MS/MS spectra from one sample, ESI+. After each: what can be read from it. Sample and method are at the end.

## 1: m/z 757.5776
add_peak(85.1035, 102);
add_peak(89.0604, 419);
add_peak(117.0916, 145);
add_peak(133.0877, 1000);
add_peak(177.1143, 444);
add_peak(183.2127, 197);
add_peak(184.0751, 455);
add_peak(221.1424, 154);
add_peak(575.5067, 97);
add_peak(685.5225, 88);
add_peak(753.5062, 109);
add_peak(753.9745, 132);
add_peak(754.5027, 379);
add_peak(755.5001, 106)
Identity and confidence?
By mass alone: 117.0916 C6H13O2+, 89.0604 C4H9O2+. Possible markers: 89.0604 (polyethylene glycol unit). Observed at 8.6 min.

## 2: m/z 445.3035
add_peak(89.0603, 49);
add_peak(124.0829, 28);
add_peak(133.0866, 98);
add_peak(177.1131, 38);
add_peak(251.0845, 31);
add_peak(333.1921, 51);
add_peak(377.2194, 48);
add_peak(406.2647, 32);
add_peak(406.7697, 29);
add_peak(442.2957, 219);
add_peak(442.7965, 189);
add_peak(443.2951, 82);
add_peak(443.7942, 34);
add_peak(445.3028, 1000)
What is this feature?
By mass alone: 133.0866 C6H13O3+, 89.0603 C4H9O2+. Possible markers: 133.0866 (polyethylene glycol unit), 89.0603 (polyethylene glycol unit). Observed at 8.5 min.

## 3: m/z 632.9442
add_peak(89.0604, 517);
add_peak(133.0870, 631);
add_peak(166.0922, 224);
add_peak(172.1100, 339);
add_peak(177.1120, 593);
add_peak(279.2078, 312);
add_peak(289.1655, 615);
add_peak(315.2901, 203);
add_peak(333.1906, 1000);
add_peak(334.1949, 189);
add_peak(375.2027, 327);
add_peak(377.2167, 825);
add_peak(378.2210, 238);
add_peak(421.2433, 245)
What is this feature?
By mass alone: 89.0604 C4H9O2+. Possible markers: 89.0604 (polyethylene glycol unit). Observed at 8.8 min.

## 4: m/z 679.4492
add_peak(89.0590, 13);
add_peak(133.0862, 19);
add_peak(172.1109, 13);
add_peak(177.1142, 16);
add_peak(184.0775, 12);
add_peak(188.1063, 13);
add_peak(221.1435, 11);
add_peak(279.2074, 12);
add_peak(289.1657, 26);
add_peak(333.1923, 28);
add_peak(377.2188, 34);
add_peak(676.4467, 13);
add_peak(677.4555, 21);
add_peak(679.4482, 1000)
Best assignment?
By mass alone: 133.0862 C6H13O3+, 89.0590 C4H9O2+. Possible markers: 133.0862 (polyethylene glycol unit), 89.0590 (polyethylene glycol unit). Observed at 8.7 min.

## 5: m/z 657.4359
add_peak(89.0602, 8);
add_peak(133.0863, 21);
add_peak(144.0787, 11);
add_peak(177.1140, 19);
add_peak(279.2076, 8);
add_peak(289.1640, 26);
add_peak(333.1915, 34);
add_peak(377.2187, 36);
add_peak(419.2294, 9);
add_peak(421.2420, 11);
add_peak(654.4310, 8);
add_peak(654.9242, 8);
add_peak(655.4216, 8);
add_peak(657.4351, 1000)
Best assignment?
By mass alone: 133.0863 C6H13O3+, 89.0602 C4H9O2+. Possible markers: 133.0863 (polyethylene glycol unit), 89.0602 (polyethylene glycol unit). Observed at 8.8 min.

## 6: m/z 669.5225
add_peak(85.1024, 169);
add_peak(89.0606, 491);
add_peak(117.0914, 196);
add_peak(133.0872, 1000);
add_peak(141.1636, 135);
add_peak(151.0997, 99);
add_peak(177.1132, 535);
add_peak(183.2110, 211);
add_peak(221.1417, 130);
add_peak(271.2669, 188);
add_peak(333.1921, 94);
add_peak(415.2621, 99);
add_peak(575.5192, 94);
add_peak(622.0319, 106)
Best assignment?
By mass alone: 141.1636 C10H21+, 117.0914 C6H13O2+. Observed at 8.7 min.

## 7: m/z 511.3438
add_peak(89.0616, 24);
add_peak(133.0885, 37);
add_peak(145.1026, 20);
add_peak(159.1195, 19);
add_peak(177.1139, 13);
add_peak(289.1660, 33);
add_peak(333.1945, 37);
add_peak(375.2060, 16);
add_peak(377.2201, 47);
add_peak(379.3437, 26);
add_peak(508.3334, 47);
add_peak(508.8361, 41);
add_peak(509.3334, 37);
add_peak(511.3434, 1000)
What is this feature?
Unknown. Observed at 8.4 min.

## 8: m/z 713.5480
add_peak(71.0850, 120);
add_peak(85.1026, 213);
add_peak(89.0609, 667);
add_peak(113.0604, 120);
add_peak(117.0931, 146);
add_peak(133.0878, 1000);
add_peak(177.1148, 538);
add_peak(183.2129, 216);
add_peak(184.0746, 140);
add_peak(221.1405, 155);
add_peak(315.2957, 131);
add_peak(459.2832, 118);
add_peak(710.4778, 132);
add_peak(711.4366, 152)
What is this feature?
By mass alone: 113.0604 C6H9O2+, 71.0850 C5H11+. Observed at 8.6 min.

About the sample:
Source given for the study: food metagenome
Mass spectrometer: maXis
Study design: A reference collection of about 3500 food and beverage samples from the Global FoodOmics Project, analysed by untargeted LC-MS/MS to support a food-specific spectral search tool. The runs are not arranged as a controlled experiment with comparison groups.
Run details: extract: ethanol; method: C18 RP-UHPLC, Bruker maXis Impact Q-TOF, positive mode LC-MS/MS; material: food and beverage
Dataset: Global Foodomics dataset 3500
Accession: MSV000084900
